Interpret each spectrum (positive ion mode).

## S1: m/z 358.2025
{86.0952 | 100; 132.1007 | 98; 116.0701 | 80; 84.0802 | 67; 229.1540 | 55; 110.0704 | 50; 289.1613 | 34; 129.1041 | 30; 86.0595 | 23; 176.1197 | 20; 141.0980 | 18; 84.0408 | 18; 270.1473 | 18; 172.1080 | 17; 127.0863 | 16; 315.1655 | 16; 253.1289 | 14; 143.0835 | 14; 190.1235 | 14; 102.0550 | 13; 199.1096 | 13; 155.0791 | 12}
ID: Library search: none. No confident formula. Fragments with one fitting formula: 116.0701 C5H10NO2+, 102.0550 C4H8NO2+, 86.0952 C5H12N+, 86.0595 C4H8NO+, 84.0802 C5H10N+. tR 1.8 min.

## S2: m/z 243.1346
{197.1287 | 100 C10H17N2O2+ loss of CH2O2; 86.0965 | 70 C5H12N+; 84.0439 | 44 C4H6NO+; 225.1213 | 29 C11H17N2O3+ loss of H2O; 129.0630 | 25; 129.1016 | 16 C6H13N2O+; 243.1352 | 13 precursor; 193.1294 | 7; 84.0828 | 7; 203.0829 | 6; 120.0823 | 5; 158.0929 | 5; 152.1080 | 5; 198.1284 | 5; 226.1261 | 4; 82.0659 | 4 C5H8N+; 102.0593 | 4; 176.1240 | 4; 97.0659 | 4; 138.0721 | 3; 181.0950 | 3; 197.1986 | 3}
ID: Ion C11H19N2O4+, likely [M+H]+ of C11H18N2O4; structure open. Confidence 0.80. tR 1.8 min.
Candidates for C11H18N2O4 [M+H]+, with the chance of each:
- 3-(5-butan-2-yl-3,6-dioxopiperazin-2-yl)propanoic acid, CCC(C)C1NC(=O)C(CCC(=O)O)NC1=O 7%
- PyroglutamylIsoleucine, CCC(C)C(NC(=O)C1CCC(=O)N1)C(=O)O 6%
- Pyroglutamylleucine, CC(C)CC(NC(=O)C1CCC(=O)N1)C(=O)O 5%
- not listed 82%

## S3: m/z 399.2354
{399.2363 | 100 precursor; 286.1507 | 20 C11H20N5O4+; 112.0855 | 7 C5H10N3+; 181.0978 | 6 C9H13N2O2+; 84.0455 | 6; 86.0962 | 6 C5H12N+; 209.0927 | 6 C10H13N2O3+; 227.1035 | 5 C10H15N2O4+; 271.1765 | 4 C12H23N4O3+; 268.1440 | 4 C16H18N3O+; 287.1530 | 3; 95.0595 | 3 C5H7N2+; 132.1006 | 3 C6H14NO2+; 159.0938 | 3; 115.0840 | 3; 251.1175 | 3; 129.0658 | 2 C5H9N2O2+; 269.1245 | 2 C11H17N4O4+; 102.0595 | 2; 84.0796 | 2 C5H10N+; 256.1471 | 2; 140.0845 | 2}
ID: Ion C17H31N6O5+, likely [M+H]+ of C17H30N6O5; structure open. Confidence 0.74. tR 1.8 min.

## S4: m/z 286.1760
{116.0702 | 100 C5H10NO2+; 143.1180 | 79 C7H15N2O+; 86.0955 | 54 C5H12N+; 171.1150 | 19; 117.0743 | 18; 116.0310 | 10; 264.1235 | 10; 273.1287 | 9; 110.0729 | 8; 195.0636 | 7; 84.0428 | 7; 197.1335 | 7; 263.1210 | 6; 227.1417 | 6; 138.0595 | 5; 171.1483 | 5 C9H19N2O+; 264.0854 | 5; 282.0750 | 5; 129.1001 | 5; 270.1087 | 5; 82.0652 | 5 C5H8N+; 106.0503 | 5 C3H8NO3+}
ID: Ion C13H24N3O4+, likely [M+H]+ of C13H23N3O4; structure open. A better scan would help confirm this. Confidence 0.87. tR 1.8 min.
Candidates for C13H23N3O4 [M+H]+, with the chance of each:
- CC(C)CC(N)C(=O)NCC(=O)N1CCCC1C(=O)O 16%
- Ile-Gly-Pro, CCC(C)C(N)C(=O)NCC(=O)N1CCCC1C(=O)O 11%
- Gly-Leu-Pro, CC(C)CC(NC(=O)CN)C(=O)N1CCCC1C(=O)O 10%
- Gly-Ile-Pro, CCC(C)C(NC(=O)CN)C(=O)N1CCCC1C(=O)O 6%
- not listed 57%

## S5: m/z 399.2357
{399.2343 | 100 precursor; 286.1508 | 31 C11H20N5O4+; 209.0902 | 7; 181.0980 | 5 C9H13N2O2+; 268.1387 | 5 C11H18N5O3+; 84.0446 | 4 C4H6NO+; 86.0966 | 4 C5H12N+; 112.0867 | 3 C5H10N3+; 159.0928 | 3; 287.1574 | 3; 95.0594 | 3 C5H7N2+; 129.0653 | 3 C5H9N2O2+; 227.1026 | 2 C10H15N2O4+; 251.1141 | 2 C11H15N4O3+; 284.1382 | 2 C16H18N3O2+; 115.0865 | 2 C5H11N2O+; 240.1463 | 2; 256.1476 | 2; 116.0727 | 2; 271.1811 | 1; 120.0792 | 1; 158.0972 | 1 C11H12N+}
ID: Ion C17H31N6O5+, likely [M+H]+ of C17H30N6O5; structure open. Confidence 0.75. tR 1.8 min.

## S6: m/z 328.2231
{185.1657 | 100 C10H21N2O+; 116.0710 | 99 C5H10NO2+; 86.0965 | 58 C5H12N+; 213.1588 | 34 C11H21N2O2+; 181.0968 | 12 C9H13N2O2+; 229.1551 | 8 C11H21N2O3+ loss of C5H9NO; 209.0900 | 7; 178.0583 | 5; 119.0495 | 5 C8H7O+; 186.1695 | 5; 304.0636 | 4; 299.0894 | 4; 120.0884 | 4; 84.0441 | 3; 117.0790 | 3; 183.1479 | 3; 253.1891 | 3; 325.1157 | 3; 198.0642 | 3; 223.1051 | 3; 314.1109 | 3; 87.1043 | 3}
ID: [M+H]+ of C16H29N3O4; a weak lead is Ile-Val-Pro, CCC(C)C(N)C(=O)NC(C(=O)N1CCCC1C(=O)O)C(C)C or something close to it. Confidence 0.52. tR 1.9 min.
Candidates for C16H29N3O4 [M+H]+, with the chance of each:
- Val-Leu-Pro, CC(C)CC(NC(=O)C(N)C(C)C)C(=O)N1CCCC1C(=O)O 29%
- Val-Ile-Pro, CCC(C)C(NC(=O)C(N)C(C)C)C(=O)N1CCCC1C(=O)O 14%
- Ile-Val-Pro, CCC(C)C(N)C(=O)NC(C(=O)N1CCCC1C(=O)O)C(C)C 6%
- Leu-Val-Pro, CC(C)CC(N)C(=O)NC(C(=O)N1CCCC1C(=O)O)C(C)C 5%
- not listed 46%

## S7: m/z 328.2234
{185.1656 | 100 C10H21N2O+; 116.0703 | 94 C5H10NO2+; 86.0958 | 48 C5H12N+; 213.1591 | 33 C11H21N2O2+; 229.1550 | 13 C11H21N2O3+ loss of C5H9NO; 209.0936 | 6; 84.9583 | 5; 295.0996 | 5; 136.0701 | 4 C3H10N3O3+; 181.0952 | 4 C9H13N2O2+; 140.0280 | 4; 214.1604 | 4; 118.0761 | 3; 299.1249 | 3; 205.0751 | 3; 185.0015 | 3}
ID: [M+H]+ of C16H29N3O4; a weak lead is Ile-Val-Pro, CCC(C)C(N)C(=O)NC(C(=O)N1CCCC1C(=O)O)C(C)C or something close to it. Confidence 0.52. tR 1.9 min.
Candidates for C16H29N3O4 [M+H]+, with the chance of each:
- Val-Leu-Pro, CC(C)CC(NC(=O)C(N)C(C)C)C(=O)N1CCCC1C(=O)O 29%
- Val-Ile-Pro, CCC(C)C(NC(=O)C(N)C(C)C)C(=O)N1CCCC1C(=O)O 14%
- Ile-Val-Pro, CCC(C)C(N)C(=O)NC(C(=O)N1CCCC1C(=O)O)C(C)C 6%
- Leu-Val-Pro, CC(C)CC(N)C(=O)NC(C(=O)N1CCCC1C(=O)O)C(C)C 5%
- not listed 46%

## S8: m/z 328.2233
{116.0701 | 100 C5H10NO2+; 185.1650 | 96 C10H21N2O+; 86.0963 | 56 C5H12N+; 213.1581 | 29 C11H21N2O2+; 186.1700 | 7; 229.1583 | 7; 136.0744 | 6 C8H10NO+; 214.1631 | 5; 181.1002 | 5 C14H13+; 110.0708 | 5 C5H8N3+; 151.0526 | 4 C12H7+; 129.1037 | 4; 118.0750 | 3; 117.0759 | 3}
ID: [M+H]+ of C16H29N3O4; a weak lead is Leu-Val-Pro, CC(C)CC(N)C(=O)NC(C(=O)N1CCCC1C(=O)O)C(C)C or something close to it. Confidence 0.52. tR 1.9 min.
Candidates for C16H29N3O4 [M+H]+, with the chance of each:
- Ile-Val-Pro, CCC(C)C(N)C(=O)NC(C(=O)N1CCCC1C(=O)O)C(C)C 10%
- Val-Ile-Pro, CCC(C)C(NC(=O)C(N)C(C)C)C(=O)N1CCCC1C(=O)O 8%
- Leu-Val-Pro, CC(C)CC(N)C(=O)NC(C(=O)N1CCCC1C(=O)O)C(C)C 6%
- Val-Leu-Pro, CC(C)CC(NC(=O)C(N)C(C)C)C(=O)N1CCCC1C(=O)O 4%
- not listed 72%

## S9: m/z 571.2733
{187.1070 | 100 C8H15N2O3+; 268.0917 | 26 C11H14N3O5+; 367.1603 | 22; 286.1036 | 21 C11H16N3O6+; 185.0555 | 19; 260.1246 | 14; 385.1744 | 12 C21H25N2O5+; 371.1801 | 12 C17H27N2O7+; 368.1678 | 9; 361.1693 | 8; 457.7097 | 8; 357.1786 | 8; 240.1000 | 7; 143.0465 | 7; 331.1628 | 7; 386.1815 | 7 C18H28NO8+; 188.1107 | 7; 183.1476 | 7 C10H19N2O+; 457.2148 | 6; 274.1407 | 6; 339.1686 | 6; 256.1401 | 5}
ID: Ion C24H39N6O10+, likely [M+H]+ of C24H38N6O10; structure open. A better scan would help confirm this. Confidence 0.75. tR 1.9 min.

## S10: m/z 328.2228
{185.1646 | 100 C10H21N2O+; 116.0701 | 91 C5H10NO2+; 86.0961 | 47 C5H12N+; 213.1585 | 42 C11H21N2O2+; 136.0767 | 8; 186.1676 | 7; 229.1515 | 6; 209.0937 | 6; 214.1619 | 5; 221.0884 | 5; 117.0718 | 3; 107.0469 | 3; 84.0433 | 3}
ID: [M+H]+ of C16H29N3O4; a weak lead is Leu-Val-Pro, CC(C)CC(N)C(=O)NC(C(=O)N1CCCC1C(=O)O)C(C)C or something close to it. Likely class: Carboxylic acids and derivatives. Confidence 0.52. tR 1.9 min.
Candidates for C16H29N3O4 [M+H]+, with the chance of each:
- Ile-Val-Pro, CCC(C)C(N)C(=O)NC(C(=O)N1CCCC1C(=O)O)C(C)C 10%
- Val-Ile-Pro, CCC(C)C(NC(=O)C(N)C(C)C)C(=O)N1CCCC1C(=O)O 8%
- Leu-Val-Pro, CC(C)CC(N)C(=O)NC(C(=O)N1CCCC1C(=O)O)C(C)C 6%
- Val-Leu-Pro, CC(C)CC(NC(=O)C(N)C(C)C)C(=O)N1CCCC1C(=O)O 4%
- not listed 72%

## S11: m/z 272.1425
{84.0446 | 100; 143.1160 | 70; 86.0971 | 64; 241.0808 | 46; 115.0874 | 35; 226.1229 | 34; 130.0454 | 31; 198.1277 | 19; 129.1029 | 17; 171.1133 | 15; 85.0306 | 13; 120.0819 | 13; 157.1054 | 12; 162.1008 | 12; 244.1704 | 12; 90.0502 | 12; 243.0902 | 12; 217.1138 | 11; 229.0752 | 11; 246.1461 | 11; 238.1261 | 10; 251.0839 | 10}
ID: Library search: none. No confident formula. Fragments with one fitting formula: 129.1029 C6H13N2O+, 115.0874 C5H11N2O+, 86.0971 C5H12N+, 84.0446 C4H6NO+. tR 1.9 min.

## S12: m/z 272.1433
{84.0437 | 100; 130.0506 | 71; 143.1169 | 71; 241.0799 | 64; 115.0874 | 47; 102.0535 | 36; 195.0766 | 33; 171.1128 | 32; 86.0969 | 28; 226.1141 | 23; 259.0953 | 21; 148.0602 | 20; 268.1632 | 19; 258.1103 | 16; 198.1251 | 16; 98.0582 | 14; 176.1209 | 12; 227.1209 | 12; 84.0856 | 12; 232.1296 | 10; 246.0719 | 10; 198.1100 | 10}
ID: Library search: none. No confident formula. Mass differences fit CH3NO to 227.1209. Fragments with one fitting formula: 115.0874 C5H11N2O+, 102.0535 C4H8NO2+, 86.0969 C5H12N+, 84.0437 C4H6NO+. tR 1.9 min.

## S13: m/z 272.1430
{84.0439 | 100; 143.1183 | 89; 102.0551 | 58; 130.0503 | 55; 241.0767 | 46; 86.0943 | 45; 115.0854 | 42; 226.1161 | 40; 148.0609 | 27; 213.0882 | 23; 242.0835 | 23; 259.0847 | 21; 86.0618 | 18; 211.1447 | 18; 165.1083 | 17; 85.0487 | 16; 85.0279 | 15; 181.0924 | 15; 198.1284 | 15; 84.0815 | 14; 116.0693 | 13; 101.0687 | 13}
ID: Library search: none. No confident formula. Fragments with one fitting formula: 143.1183 C7H15N2O+, 116.0693 C5H10NO2+, 115.0854 C5H11N2O+, 102.0551 C4H8NO2+, 85.0279 C4H5O2+, 84.0815 C5H10N+, 84.0439 C4H6NO+. tR 1.9 min.

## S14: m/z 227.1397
{227.1396 | 100 precursor; 86.0956 | 39 C5H12N+; 84.0799 | 35 C5H10N+; 129.1024 | 30 C6H13N2O+ loss of C5H6O2; 185.1271 | 18 C9H17N2O2+ loss of C2H2O; 181.1340 | 18 C10H17N2O+ loss of CH2O2; 153.1387 | 11 C9H17N2+ loss of C2H2O3; 101.1070 | 10 C5H13N2+; 114.0558 | 10 C5H8NO2+; 166.1249 | 9; 86.0603 | 8 C4H8NO+; 199.1454 | 8; 135.0574 | 8; 143.0792 | 8; 96.0481 | 7; 203.0130 | 6; 204.0716 | 6; 210.1662 | 6; 137.0985 | 5; 82.0654 | 5 C5H8N+; 87.1006 | 5; 138.1165 | 5}
ID: Tentative composition C11H19N2O3+. May be an in-source fragment. Confidence 0.82. tR 1.9 min.

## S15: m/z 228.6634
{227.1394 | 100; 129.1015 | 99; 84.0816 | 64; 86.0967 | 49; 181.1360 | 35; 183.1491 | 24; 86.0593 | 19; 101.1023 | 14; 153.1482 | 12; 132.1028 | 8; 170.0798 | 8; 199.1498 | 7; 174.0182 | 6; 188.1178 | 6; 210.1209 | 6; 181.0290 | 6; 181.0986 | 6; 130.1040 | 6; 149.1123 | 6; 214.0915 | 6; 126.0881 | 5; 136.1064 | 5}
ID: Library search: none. No confident formula. tR 2.0 min.

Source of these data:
Study organism: Homo sapiens
Mass spectrometer: maXis
Sample metadata: medium: brain heart infusion broth; setting: aerobic; material: culture supernatant; method: C18 reverse phase, positive ESI, maXis Impact HD; extract: SPE, 100% methanol elution
Study: HMP cultures full set
